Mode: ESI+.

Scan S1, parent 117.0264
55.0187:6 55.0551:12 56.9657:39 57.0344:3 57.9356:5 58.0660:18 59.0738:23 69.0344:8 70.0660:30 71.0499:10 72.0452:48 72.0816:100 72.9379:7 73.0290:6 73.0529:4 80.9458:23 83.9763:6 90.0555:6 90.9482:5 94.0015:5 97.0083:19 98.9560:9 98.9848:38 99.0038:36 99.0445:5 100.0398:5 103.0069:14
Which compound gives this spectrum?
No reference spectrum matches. No formula scored well. Fragments with one fitting formula: 72.0452 C3H6NO+, 71.0499 C4H7O+, 69.0344 C4H5O+, 55.0551 C4H7+, 55.0187 C3H3O+. tR 1.7 min.

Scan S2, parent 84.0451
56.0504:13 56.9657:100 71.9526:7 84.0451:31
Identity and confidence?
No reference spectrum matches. No formula scored well. Precursor loses CO to 56.0504. Fragments with one fitting formula: 56.0504 C3H6N+. tR 1.8 min.

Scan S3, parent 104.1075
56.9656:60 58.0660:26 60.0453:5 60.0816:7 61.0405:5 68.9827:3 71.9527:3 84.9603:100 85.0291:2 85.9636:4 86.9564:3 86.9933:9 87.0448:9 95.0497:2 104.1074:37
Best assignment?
Ion formula probably C5H14NO+. Some main peaks are unassigned, so the spectrum may be mixed. tR 1.7 min.

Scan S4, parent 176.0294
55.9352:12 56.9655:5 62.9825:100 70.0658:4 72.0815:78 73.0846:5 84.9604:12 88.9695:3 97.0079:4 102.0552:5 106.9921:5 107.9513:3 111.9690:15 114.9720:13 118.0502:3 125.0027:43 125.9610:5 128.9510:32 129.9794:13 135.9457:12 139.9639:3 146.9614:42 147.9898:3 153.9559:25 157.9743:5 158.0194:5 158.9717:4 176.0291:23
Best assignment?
Reads as inorganic or metal-containing ion. Estimated probability 0.65. tR 1.9 min.

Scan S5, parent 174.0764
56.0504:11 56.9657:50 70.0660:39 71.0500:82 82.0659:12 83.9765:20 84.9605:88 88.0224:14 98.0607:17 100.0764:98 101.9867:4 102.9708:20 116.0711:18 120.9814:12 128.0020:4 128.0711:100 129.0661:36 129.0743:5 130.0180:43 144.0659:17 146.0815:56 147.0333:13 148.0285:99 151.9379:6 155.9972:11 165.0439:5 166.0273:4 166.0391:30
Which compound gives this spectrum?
C7H12NO4+; most likely C7H11NO4 as [M+H]+. No structure assigned. Estimated probability 0.81. tR 1.7 min.
Peak assignments: 56.0504 C3H6N+ | 70.0660 C4H8N+ | 71.0500 C4H7O+ | 82.0659 C5H8N+ | 98.0607 C5H8NO+ | 100.0764 C5H10NO+ | 116.0711 C5H10NO2+ | 128.0711 C6H10NO2+ | 144.0659 C6H10NO3+ | 146.0815 C6H12NO3+

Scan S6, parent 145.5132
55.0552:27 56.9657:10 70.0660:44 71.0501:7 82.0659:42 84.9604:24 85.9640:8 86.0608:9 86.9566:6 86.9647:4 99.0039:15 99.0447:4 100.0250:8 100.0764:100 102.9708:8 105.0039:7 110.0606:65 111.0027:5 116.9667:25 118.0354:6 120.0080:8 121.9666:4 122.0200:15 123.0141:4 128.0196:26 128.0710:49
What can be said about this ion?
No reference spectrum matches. No formula scored well. tR 2.0 min.

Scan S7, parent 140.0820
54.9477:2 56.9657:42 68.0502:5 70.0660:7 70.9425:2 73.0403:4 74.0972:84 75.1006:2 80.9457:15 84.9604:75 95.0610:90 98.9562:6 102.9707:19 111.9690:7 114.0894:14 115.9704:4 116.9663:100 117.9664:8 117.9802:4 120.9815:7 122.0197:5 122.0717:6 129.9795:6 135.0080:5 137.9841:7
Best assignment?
Ion formula probably C6H10N3O+. Some main peaks are unassigned, so the spectrum may be mixed. tR 1.8 min.

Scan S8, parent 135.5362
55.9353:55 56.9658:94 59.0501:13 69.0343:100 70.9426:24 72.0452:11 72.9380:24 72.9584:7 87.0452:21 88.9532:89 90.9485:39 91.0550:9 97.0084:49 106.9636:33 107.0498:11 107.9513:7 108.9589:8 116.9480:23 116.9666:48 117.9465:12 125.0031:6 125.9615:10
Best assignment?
Reads as inorganic or metal-containing ion. Estimated probability 0.65. tR 2.2 min.

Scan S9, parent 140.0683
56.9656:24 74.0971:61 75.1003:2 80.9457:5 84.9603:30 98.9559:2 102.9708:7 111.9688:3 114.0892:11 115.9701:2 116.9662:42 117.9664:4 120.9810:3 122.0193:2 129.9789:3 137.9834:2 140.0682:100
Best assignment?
Ion formula probably C5H11NNaO2+. Another ion of the same compound would help confirm this. Some main peaks are unassigned, so the spectrum may be mixed. tR 2.2 min.

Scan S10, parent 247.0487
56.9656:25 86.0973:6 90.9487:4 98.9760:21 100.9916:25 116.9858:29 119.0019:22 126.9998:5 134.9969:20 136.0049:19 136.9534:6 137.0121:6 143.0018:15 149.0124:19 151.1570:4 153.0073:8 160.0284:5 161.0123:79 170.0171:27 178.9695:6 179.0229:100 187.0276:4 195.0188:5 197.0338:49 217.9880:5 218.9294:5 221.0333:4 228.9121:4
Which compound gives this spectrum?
Reads as calcium adduct ion (CaC8H15O6+). Estimated probability 0.95. tR 2.2 min.

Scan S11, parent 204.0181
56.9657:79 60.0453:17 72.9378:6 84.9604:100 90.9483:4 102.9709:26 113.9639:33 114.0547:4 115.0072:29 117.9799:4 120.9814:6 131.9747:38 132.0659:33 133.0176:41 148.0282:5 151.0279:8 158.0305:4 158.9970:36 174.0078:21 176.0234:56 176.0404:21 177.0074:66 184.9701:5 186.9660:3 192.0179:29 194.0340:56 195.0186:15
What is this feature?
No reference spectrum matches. No formula scored well. Precursor loses HCN to 177.0074, CO to 176.0234, CH2O to 174.0078, CH3NO to 158.9970. Fragments with one fitting formula: 60.0453 C2H6NO+. tR 2.0 min.

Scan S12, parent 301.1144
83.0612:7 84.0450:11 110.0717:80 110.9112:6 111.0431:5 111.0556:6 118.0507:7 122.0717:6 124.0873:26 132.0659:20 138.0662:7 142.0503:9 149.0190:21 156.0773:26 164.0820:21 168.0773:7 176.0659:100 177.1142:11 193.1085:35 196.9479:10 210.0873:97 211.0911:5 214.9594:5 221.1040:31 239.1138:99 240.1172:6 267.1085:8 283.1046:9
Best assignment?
Ion formula probably C11H17N4O6+. Estimated probability 0.55. tR 2.1 min.
Peak assignments: 83.0612 C4H7N2+ | 84.0450 C4H6NO+ | 110.0717 C5H8N3+ | 111.0556 C5H7N2O+ | 118.0507 C4H8NO3+ | 122.0717 C6H8N3+ | 124.0873 C6H10N3+ | 132.0659 C5H10NO3+ | 138.0662 C6H8N3O+ | 142.0503 C6H8NO3+ | 149.0190 C3H5N2O5+ | 156.0773 C6H10N3O2+ | 164.0820 C8H10N3O+ | 168.0773 C7H10N3O2+ | 177.1142 C9H13N4+ | 210.0873 C9H12N3O3+ | 239.1138 C10H15N4O3+ | 283.1046 C11H15N4O5+

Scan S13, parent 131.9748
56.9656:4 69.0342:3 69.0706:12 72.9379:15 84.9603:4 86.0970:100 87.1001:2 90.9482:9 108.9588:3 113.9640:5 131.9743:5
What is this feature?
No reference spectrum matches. No formula scored well. tR 2.3 min.

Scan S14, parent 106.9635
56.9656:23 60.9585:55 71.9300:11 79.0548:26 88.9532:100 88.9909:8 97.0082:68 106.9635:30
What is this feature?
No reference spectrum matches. No formula scored well. Precursor loses H2O to 88.9532, CH2O2 to 60.9585. tR 2.2 min.

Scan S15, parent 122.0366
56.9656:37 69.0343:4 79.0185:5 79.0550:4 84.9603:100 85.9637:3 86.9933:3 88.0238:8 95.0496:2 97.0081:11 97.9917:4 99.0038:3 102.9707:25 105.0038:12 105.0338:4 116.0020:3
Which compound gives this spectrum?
Ion formula probably C5H9KN+. Another ion of the same compound would help confirm this. Some main peaks are unassigned, so the spectrum may be mixed. tR 2.3 min.

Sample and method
Sample origin: Equus caballus
This injection: health: equine metabolic syndrome; material: blood plasma; method: dd-MS2 acquisition
Dataset: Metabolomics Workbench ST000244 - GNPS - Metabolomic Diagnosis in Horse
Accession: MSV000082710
